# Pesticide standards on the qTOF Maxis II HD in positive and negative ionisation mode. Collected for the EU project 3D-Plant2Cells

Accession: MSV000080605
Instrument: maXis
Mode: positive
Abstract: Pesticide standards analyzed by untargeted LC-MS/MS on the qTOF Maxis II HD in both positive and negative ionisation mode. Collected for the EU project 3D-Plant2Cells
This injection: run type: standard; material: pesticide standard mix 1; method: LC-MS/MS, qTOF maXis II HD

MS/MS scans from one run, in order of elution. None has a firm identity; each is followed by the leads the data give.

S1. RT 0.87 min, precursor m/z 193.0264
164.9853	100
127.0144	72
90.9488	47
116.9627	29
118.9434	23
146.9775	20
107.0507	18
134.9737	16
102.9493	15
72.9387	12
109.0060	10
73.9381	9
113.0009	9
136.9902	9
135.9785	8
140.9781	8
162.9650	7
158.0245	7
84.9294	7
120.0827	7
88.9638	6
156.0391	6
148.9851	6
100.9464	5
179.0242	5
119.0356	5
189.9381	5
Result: Reads as inorganic or metal-containing ion. Estimated probability 0.80.

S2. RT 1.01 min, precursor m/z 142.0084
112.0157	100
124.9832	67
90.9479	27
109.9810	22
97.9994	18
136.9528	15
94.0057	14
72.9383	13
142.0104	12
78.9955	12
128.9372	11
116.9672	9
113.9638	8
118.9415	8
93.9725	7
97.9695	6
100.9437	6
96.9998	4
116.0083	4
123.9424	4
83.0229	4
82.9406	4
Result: Ion formula probably C2H9NO2PS+. Much of the strong signal is not assigned to this ion.

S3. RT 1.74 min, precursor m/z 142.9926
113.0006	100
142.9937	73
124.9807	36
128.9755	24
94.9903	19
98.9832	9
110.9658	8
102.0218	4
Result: Ion formula C2H8O3PS+; adduct and structure open. May be an in-source fragment.
